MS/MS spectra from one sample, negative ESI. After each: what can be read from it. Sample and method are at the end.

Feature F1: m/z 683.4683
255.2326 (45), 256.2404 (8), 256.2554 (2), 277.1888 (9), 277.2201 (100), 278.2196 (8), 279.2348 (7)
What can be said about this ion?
Composition C38H68O8P-; not identified further. This scan alone may not settle the call. Eluted at 231 s. Collision energy 20.

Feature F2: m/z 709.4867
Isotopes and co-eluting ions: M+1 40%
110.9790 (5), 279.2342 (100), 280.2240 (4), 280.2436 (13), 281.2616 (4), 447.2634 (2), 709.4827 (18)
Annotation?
C40H70O8P-; most likely C40H71O8P as [M-H]-. No structure assigned. This scan alone may not settle the call. Eluted at 233 s. Collision energy 20.
Candidates for C40H71O8P [M-H]-, with the chance of each: CCC=CCC=CCC=CCCCCCCCC(=O)OC(COC(=O)CCCCCCCC=CCCCCCCCC)COP(=O)(O)OC: 0.23; CCC=CCC=CCC=CCCCCCCCCCC(=O)OC(COC(=O)CCCCCCCC=CCCCCCC)COP(=O)(O)OC: 0.06; CCCCC=CCC=CCCCCCCCC(=O)OCC(COP(=O)(O)OCC)OC(=O)CCCCCCCC=CCC=CCCCCC: 0.06; CCCC=CCC=CCCCCCCCC(=O)OCC(COP(=O)(O)OCCC)OC(=O)CCCCCCCC=CCC=CCCCCC: 0.04; something else: 0.61
Annotated peaks: 709.4827 = C40H70O8P- (precursor); 279.2342 = C18H31O2-

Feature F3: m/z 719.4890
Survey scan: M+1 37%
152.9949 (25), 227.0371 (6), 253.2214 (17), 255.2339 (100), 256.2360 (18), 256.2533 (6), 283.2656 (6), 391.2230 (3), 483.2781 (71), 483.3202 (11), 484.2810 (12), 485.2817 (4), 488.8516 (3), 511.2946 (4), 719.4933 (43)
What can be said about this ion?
C38H72O10P-; most likely C38H73O10P as [M-H]-. No structure assigned. Eluted at 234 s. Collision energy 20.

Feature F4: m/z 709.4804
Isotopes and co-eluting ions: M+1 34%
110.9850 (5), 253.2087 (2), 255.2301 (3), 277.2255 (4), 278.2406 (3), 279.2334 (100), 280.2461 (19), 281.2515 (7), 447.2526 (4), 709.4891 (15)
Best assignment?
Tentatively CCCCCC=CCC=CCCCCCCCC(=O)OCC(COP(=O)(O)OC)OC(=O)CCCCCCCC=CCC=CCCCCC or a related isomer (C40H71O8P, [M-H]-). Class: Glycerophospholipids. Eluted at 235 s. Collision energy 20.
Candidates for C40H71O8P [M-H]-, with the chance of each: CCCCC=CCC=CCCCCCCCC(=O)OCC(COP(=O)(O)OCC)OC(=O)CCCCCCCC=CCC=CCCCCC: 0.06; CCCCCC=CCC=CCCCCCCCC(=O)OCC(COP(=O)(O)OC)OC(=O)CCCCCCCC=CCC=CCCCCC: 0.06; CCCC=CCC=CCCCCCCCC(=O)OCC(COP(=O)(O)OCCC)OC(=O)CCCCCCCC=CCC=CCCCCC: 0.04; something else: 0.84
Annotated peaks: 709.4891 = C40H70O8P- (precursor); 279.2334 = C18H31O2-; 110.9850 = CH4O4P-

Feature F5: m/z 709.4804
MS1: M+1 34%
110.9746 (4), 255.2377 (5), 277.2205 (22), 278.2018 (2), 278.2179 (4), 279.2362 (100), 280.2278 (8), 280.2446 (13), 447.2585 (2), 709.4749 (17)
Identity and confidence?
Composition C40H70O8P-; not identified further. This scan alone may not settle the call. Some main peaks are unassigned, so the spectrum may be mixed. Eluted at 236 s. Collision energy 20.

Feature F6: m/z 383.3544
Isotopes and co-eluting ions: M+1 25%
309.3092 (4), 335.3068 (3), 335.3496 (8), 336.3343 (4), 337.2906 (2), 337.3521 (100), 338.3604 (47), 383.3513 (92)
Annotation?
Composition C24H47O3-; not identified further. This scan alone may not settle the call. Eluted at 239 s. Collision energy 20.

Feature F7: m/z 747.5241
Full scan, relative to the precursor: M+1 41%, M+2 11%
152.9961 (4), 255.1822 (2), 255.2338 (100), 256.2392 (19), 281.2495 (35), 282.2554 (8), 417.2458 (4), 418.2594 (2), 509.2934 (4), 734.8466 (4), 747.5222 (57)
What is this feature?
Ion formula probably C40H76O10P-. Eluted at 240 s. Collision energy 20.
Annotated peaks: 747.5222 = C40H76O10P- (precursor); 281.2495 = C18H33O2-; 255.2338 = C16H31O2-

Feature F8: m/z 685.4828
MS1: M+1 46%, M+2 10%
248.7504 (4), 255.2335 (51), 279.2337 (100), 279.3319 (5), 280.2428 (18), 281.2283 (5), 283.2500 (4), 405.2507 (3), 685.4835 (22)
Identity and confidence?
Tentatively CCCCCCCC=CCCCCCCCC(=O)OCC(COP(=O)(O)OC)OC(=O)CCCCCCCC=CCCCCCCC or a related isomer (C38H71O8P, [M-H]-). Eluted at 246 s. Collision energy 20.
Candidates for C38H71O8P [M-H]-, with the chance of each: CCCCCC=CCC=CCCCCCCCC(=O)OCC(COP(=O)(O)OC)OC(=O)CCCCCCCCCCCCCCC (in silico): 0.13; CCCCCCC=CCCCCCCCC(=O)OCC(COP(=O)(O)OC)OC(=O)CCCCCCCC=CCCCCCCCC: 0.11; CCCCCCCC=CCCCCCCCC(=O)OCC(COP(=O)(O)OC)OC(=O)CCCCCCCC=CCCCCCCC: 0.04; something else: 0.72
Annotated peaks: 685.4835 = C38H70O8P- (precursor); 281.2283 = C21H29-; 279.2337 = C18H31O2-; 255.2335 = C16H31O2-

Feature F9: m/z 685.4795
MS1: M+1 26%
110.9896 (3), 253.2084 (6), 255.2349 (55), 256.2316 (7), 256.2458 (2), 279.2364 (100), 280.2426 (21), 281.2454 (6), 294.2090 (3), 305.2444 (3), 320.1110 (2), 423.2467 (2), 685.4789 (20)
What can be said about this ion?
Composition C38H70O8P-; not identified further. This scan alone may not settle the call. Some main peaks are unassigned, so the spectrum may be mixed. Eluted at 248 s. Collision energy 20.

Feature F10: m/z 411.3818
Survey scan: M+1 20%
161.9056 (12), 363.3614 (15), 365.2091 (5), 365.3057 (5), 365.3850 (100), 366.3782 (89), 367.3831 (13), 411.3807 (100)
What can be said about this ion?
Composition C26H51O3-; not identified further. This scan alone may not settle the call. Some main peaks are unassigned, so the spectrum may be mixed. Eluted at 265 s. Collision energy 20.

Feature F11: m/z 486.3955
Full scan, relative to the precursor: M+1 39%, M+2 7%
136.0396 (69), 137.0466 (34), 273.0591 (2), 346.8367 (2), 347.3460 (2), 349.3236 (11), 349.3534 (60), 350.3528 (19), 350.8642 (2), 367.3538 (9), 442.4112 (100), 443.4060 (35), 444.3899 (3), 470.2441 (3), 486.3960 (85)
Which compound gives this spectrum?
Composition C31H52NO3-; not identified further. This scan alone may not settle the call. Eluted at 266 s. Collision energy 20.

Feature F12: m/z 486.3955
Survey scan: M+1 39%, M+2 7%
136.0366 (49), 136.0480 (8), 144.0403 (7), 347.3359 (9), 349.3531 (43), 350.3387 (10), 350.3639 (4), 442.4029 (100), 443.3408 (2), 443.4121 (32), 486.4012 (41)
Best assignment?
Composition C31H52NO3-; not identified further. This scan alone may not settle the call. Eluted at 266 s. Collision energy 20.

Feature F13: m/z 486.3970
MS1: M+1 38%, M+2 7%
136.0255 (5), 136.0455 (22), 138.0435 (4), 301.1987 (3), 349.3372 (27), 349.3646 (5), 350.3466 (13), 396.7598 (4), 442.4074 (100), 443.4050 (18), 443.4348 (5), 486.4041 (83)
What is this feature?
Ranked ion formulas (unconfirmed): C31H52NO3- (score 0.35, explains 38%). Neutral losses: CO2 to 442.4074. Eluted at 267 s. Collision energy 20.

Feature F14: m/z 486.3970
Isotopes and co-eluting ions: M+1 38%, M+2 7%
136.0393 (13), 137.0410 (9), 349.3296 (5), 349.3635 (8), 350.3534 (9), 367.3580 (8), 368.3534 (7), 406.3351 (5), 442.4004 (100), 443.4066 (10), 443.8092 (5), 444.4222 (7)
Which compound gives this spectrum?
Composition C31H52NO3-; not identified further. This scan alone may not settle the call. Eluted at 267 s. Collision energy 20.

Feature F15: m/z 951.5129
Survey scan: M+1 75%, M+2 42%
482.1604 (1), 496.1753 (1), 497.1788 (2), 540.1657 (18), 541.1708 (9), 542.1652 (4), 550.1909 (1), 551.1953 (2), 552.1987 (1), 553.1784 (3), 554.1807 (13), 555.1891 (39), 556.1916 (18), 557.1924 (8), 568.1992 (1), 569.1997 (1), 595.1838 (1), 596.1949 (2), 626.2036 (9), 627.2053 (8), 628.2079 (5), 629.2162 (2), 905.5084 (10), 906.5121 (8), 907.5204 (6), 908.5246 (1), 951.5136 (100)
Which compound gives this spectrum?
Neutral losses: CO2 to 907.5204, CH2O2 to 905.5084. Eluted at 268 s. Collision energy 20.

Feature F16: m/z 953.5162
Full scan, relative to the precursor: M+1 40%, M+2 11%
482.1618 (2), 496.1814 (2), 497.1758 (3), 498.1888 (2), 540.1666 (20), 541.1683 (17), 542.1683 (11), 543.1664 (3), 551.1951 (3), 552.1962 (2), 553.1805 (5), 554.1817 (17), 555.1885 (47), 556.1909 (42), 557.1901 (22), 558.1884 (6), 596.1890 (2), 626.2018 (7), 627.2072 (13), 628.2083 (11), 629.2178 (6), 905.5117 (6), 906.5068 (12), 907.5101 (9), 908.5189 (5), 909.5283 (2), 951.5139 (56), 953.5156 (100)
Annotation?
Neutral losses: CH2O2 to 907.5101, CH4S to 905.5117. Eluted at 268 s. Collision energy 20.

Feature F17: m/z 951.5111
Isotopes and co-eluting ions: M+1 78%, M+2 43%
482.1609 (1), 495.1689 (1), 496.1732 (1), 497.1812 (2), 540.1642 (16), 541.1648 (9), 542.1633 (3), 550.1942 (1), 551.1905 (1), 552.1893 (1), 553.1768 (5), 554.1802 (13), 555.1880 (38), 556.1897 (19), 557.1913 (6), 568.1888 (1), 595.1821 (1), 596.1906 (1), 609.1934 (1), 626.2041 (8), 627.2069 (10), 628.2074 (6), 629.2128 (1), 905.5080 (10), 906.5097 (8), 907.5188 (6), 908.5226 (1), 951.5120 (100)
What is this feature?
Neutral losses: CO2 to 907.5188, CH2O2 to 905.5080. Eluted at 270 s. Collision energy 20.

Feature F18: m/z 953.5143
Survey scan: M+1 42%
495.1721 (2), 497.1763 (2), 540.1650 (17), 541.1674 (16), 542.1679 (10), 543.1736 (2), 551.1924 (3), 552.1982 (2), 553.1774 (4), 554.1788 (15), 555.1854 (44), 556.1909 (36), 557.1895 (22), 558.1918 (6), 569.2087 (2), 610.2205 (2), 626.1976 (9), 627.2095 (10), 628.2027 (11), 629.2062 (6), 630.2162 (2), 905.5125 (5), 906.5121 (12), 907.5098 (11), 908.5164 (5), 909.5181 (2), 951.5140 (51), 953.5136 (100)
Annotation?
Neutral losses: CH2O2 to 907.5098, CH4S to 905.5125. Eluted at 270 s. Collision energy 20.

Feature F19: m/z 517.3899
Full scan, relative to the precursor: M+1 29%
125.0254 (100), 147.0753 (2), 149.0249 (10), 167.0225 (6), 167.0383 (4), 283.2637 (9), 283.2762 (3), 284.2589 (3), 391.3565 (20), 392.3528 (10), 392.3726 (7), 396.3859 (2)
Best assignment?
Ion formula probably C32H53O5-. Eluted at 270 s. Collision energy 20.
Annotated peaks: 391.3565 = C26H47O2- loss of C6H6O3; 283.2637 = C18H35O2-; 149.0249 = C8H5O3-; 125.0254 = C6H5O3-

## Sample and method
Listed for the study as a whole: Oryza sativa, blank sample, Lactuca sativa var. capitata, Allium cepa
Mass spectrometer: Waters Xevo G2 Q-Tof
Run details: tissue: leaf, stem; cultivar: White star; growth med: soil (promix and vermiculite); organism: Allium fistulosum
Project: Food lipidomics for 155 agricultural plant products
